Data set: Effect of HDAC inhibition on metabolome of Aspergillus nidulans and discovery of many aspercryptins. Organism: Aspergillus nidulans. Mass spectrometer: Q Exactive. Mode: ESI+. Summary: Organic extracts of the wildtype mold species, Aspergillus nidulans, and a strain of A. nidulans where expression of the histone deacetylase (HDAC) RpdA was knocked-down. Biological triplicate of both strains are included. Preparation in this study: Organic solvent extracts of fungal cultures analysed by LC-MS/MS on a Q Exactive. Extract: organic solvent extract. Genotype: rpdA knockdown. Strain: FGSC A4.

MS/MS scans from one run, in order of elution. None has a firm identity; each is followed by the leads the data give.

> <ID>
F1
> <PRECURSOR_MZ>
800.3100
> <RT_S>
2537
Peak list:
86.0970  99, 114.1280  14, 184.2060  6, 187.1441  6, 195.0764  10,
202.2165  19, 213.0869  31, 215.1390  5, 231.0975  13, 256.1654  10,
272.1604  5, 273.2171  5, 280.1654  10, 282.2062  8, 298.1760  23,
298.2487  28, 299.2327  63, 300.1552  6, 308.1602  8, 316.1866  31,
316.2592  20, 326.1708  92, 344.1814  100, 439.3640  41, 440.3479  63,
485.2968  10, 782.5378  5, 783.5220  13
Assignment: Small ions: 114.1280 C7H16N+, 86.0970 C5H12N+. Commonly read as 86.0970 (leucine or isoleucine immonium), though other structures fit.

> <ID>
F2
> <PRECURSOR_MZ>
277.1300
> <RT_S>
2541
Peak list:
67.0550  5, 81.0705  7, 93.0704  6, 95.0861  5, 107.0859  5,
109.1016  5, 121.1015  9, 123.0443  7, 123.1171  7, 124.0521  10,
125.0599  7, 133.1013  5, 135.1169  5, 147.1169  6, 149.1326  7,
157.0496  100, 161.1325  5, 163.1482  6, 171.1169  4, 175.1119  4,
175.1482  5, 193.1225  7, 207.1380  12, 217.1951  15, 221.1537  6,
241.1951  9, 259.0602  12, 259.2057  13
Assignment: Small ions: 147.1169 C11H15+, 133.1013 C10H13+, 125.0599 C7H9O2+, 123.1171 C9H15+, 121.1015 C9H13+, 109.1016 C8H13+, 107.0859 C8H11+, 95.0861 C7H11+, 93.0704 C7H9+, 81.0705 C6H9+.

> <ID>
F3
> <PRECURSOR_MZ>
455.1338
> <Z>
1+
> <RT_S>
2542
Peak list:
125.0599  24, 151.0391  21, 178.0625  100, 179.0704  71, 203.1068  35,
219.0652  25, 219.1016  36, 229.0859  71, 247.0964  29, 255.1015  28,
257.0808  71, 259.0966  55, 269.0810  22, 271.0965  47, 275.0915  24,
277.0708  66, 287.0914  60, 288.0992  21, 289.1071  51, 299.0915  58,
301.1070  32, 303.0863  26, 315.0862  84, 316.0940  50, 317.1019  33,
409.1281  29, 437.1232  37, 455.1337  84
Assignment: C24H23O9+; most likely C24H22O9 as [M+H]+. No structure assigned.
Fragment ions: 125.0599 = C7H9O2+ | 151.0391 = C8H7O3+ | 178.0625 = C10H10O3+• | 179.0704 = C10H11O3+ | 203.1068 = C13H15O2+ | 219.0652 = C12H11O4+ | 219.1016 = C13H15O3+ | 229.0859 = C14H13O3+ | 247.0964 = C14H15O4+ | 255.1015 = C16H15O3+ | 257.0808 = C15H13O4+ | 259.0966 = C15H15O4+ | 269.0810 = C16H13O4+ | 271.0965 = C16H15O4+ | 275.0915 = C15H15O5+ | 277.0708 = C14H13O6+ | 287.0914 = C16H15O5+ | 288.0992 = C16H16O5+• | 289.1071 = C16H17O5+ | 299.0915 = C17H15O5+ | 301.1070 = C17H17O5+ | 303.0863 = C16H15O6+ | 315.0862 = C17H15O6+ | 317.1019 = C17H17O6+ | 409.1281 = C23H21O7+ (loss of CH2O2) | 437.1232 = C24H21O8+ (loss of H2O) | 455.1337 = C24H23O9+ precursor
